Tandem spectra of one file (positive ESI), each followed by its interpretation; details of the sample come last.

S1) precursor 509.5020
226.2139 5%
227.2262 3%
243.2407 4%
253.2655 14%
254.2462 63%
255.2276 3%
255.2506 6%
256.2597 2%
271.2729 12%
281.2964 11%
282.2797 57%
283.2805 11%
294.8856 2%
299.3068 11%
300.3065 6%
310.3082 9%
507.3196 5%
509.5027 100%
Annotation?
[M+H]+ of C32H64N2O2; a weak lead is N-[2-(tetradecanoylamino)ethyl]hexadecanamide, CCCCCCCCCCCCCCCC(=O)NCCNC(=O)CCCCCCCCCCCCC or something close to it. A better scan would help confirm this. (p = 0.56). RT 9.7 min.
Chance of each structure for C32H64N2O2 [M+H]+: N-[2-(tetradecanoylamino)ethyl]hexadecanamide, CCCCCCCCCCCCCCCC(=O)NCCNC(=O)CCCCCCCCCCCCC (0.56); not listed (0.44)
Peaks: 509.5027 C32H65N2O2+ (precursor); 299.3068 C18H39N2O+; 282.2797 C18H36NO+; 271.2729 C16H35N2O+; 254.2462 C16H32NO+

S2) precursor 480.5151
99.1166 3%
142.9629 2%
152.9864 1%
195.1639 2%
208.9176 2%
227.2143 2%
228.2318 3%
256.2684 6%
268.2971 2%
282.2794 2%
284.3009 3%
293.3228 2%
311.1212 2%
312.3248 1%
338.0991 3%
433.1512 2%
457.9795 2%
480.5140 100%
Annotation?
Tentative composition C32H66NO+. A better scan would help confirm this. RT 9.4 min.

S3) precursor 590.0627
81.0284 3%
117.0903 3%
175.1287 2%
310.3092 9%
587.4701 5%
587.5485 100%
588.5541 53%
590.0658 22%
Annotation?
Likely inorganic or metal-containing ion. A better scan would help confirm this. (p = 0.77). RT 9.1 min.

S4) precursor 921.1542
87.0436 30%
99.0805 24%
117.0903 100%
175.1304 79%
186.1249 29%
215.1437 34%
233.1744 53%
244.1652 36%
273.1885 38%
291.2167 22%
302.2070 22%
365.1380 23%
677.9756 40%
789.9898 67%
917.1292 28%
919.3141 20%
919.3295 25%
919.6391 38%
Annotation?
Fragments with one fitting formula: 99.0805 C6H11O+, 87.0436 C4H7O2+. RT 9.5 min.

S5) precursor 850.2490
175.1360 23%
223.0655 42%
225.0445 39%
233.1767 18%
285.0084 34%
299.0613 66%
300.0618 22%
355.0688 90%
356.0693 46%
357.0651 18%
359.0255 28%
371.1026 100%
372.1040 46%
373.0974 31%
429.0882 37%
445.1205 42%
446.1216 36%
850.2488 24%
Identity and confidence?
Likely siloxane background ion. (p = 0.95). RT 9.4 min.

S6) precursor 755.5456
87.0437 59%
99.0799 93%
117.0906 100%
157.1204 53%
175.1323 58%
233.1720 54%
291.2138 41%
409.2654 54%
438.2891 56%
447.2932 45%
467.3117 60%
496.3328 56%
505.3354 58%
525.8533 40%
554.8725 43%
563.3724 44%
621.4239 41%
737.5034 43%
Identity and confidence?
Fragments with one fitting formula: 87.0437 C4H7O2+. RT 9.2 min.

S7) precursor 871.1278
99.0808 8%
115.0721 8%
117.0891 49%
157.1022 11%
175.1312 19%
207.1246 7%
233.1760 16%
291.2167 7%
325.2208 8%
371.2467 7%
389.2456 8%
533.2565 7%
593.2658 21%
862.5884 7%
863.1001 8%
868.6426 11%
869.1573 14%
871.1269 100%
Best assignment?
Fragments with one fitting formula: 99.0808 C6H11O+. RT 9.1 min.

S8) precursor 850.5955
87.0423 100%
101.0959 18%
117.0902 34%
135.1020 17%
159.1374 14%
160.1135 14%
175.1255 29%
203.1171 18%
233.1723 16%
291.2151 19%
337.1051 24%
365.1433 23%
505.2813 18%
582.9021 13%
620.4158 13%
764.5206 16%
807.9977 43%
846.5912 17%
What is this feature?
Fragments with one fitting formula: 135.1020 C6H15O3+. RT 9.4 min.

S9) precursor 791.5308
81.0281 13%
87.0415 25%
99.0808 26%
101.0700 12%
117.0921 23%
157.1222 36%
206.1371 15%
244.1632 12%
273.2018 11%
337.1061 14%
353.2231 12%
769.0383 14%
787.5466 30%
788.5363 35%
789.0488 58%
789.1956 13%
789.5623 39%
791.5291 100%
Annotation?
Fragments with one fitting formula: 157.1222 C9H17O2+, 101.0700 C4H9N2O+, 99.0808 C6H11O+. RT 9.4 min.

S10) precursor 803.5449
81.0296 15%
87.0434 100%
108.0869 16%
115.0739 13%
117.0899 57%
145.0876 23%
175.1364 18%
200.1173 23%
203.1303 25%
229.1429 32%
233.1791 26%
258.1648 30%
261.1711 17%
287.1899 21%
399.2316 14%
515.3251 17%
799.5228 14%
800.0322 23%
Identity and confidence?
Tentative composition C48H76NaO8+. A better scan would help confirm this. Some main peaks are unassigned, so the spectrum may be mixed. RT 9.0 min.

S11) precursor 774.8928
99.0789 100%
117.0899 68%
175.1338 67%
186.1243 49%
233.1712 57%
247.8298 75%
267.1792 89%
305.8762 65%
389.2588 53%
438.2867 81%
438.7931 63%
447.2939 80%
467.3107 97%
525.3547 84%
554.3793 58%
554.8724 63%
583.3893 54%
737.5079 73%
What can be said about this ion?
No annotation. RT 9.9 min.

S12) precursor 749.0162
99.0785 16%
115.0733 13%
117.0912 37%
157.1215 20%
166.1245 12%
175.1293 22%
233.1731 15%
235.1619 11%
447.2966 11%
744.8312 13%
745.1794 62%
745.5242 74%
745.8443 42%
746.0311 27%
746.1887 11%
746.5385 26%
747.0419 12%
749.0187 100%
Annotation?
Fragments with one fitting formula: 117.0912 C6H13O2+. RT 9.1 min.

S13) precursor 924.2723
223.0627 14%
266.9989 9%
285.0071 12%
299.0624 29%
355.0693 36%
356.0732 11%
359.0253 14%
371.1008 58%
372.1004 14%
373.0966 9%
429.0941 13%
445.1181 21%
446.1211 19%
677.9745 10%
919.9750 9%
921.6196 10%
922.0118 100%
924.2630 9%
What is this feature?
Likely siloxane background ion. (p = 0.95). RT 9.9 min.

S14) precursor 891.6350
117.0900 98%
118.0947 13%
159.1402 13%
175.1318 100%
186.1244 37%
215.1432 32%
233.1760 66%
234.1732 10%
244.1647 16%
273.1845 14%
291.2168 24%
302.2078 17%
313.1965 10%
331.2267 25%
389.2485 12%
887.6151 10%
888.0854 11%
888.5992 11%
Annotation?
No annotation. RT 9.3 min.

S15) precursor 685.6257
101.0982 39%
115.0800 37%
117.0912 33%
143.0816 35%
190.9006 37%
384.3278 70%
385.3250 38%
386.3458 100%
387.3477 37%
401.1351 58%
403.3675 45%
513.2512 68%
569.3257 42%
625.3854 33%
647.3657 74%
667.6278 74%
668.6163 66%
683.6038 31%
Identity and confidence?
Tentative composition C44H81N2O3+. A better scan would help confirm this. RT 9.6 min.

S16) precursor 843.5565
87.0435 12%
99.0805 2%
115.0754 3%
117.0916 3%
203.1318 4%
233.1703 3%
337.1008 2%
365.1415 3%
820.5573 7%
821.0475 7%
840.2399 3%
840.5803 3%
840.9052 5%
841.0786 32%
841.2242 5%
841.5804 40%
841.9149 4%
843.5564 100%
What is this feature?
Fragments with one fitting formula: 117.0916 C6H13O2+, 115.0754 C6H11O2+, 99.0805 C6H11O+, 87.0435 C4H7O2+. RT 9.2 min.

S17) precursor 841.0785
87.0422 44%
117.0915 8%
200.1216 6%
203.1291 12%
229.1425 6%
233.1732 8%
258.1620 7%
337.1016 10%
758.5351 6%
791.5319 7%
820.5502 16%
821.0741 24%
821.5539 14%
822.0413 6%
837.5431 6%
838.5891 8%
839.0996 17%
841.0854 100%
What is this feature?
Neutral losses: HF to 821.0741. Fragments with one fitting formula: 117.0915 C6H13O2+. RT 9.2 min.

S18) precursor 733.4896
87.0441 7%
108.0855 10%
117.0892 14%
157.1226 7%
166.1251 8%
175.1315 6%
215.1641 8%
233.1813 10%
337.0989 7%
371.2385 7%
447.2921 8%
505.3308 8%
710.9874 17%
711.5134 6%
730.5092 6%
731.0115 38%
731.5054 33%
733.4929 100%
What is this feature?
Fragments with one fitting formula: 157.1226 C9H17O2+, 87.0441 C4H7O2+. RT 9.2 min.

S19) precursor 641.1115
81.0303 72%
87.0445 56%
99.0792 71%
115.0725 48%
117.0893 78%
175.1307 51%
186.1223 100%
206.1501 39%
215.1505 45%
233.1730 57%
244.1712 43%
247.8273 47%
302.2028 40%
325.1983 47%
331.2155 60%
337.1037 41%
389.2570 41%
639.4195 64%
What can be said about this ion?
Tentative composition C30H25O16+. A better scan would help confirm this. RT 9.8 min.

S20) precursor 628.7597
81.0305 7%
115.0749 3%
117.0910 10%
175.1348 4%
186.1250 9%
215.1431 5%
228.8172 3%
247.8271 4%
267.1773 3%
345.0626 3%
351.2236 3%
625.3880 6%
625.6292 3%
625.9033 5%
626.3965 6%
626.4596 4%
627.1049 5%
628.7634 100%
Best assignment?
Likely inorganic or metal-containing ion. A better scan would help confirm this. (p = 0.61). RT 9.6 min.

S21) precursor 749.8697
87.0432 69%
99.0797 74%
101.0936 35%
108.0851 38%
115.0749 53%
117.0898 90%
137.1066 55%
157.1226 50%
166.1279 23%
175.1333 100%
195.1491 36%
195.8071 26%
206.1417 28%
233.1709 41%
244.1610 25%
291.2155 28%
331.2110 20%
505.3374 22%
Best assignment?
Fragments with one fitting formula: 157.1226 C9H17O2+, 137.1066 C8H13N2+, 87.0432 C4H7O2+. RT 9.2 min.

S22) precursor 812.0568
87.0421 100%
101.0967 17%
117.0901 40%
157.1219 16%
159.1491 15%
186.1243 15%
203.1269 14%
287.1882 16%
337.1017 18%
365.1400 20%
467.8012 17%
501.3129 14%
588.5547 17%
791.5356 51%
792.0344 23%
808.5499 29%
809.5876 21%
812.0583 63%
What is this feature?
Fragments with one fitting formula: 159.1491 C8H19N2O+, 101.0967 C6H13O+. RT 9.0 min.

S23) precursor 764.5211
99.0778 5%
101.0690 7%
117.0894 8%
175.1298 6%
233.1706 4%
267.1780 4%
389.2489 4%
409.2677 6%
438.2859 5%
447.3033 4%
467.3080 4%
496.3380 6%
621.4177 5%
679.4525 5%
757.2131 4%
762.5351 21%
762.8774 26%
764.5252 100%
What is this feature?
Tentative composition C43H75NO8P+. A better scan would help confirm this. RT 9.1 min.

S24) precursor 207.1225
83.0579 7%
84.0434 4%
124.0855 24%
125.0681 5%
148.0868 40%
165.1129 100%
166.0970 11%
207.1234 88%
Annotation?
C10H15N4O+; most likely C10H14N4O as [M+H]+. No structure assigned. (p = 0.82). RT 9.4 min.
Peaks: 207.1234 C10H15N4O+ (precursor); 166.0970 C8H12N3O+ loss of C2H3N; 165.1129 C8H13N4+ loss of C2H2O; 148.0868 C8H10N3+ loss of C2H5NO; 84.0434 C4H6NO+

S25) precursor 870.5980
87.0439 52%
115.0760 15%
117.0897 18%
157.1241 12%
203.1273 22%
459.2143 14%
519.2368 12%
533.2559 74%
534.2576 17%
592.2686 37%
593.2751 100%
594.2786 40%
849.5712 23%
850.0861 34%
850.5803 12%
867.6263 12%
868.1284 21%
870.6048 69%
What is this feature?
Fragments with one fitting formula: 115.0760 C6H11O2+, 87.0439 C4H7O2+. RT 9.4 min.

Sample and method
Instrument: maXis
Run type: blank
Data set: Danone fermentation study
Keywords: fecal, fermentation, fermented foods
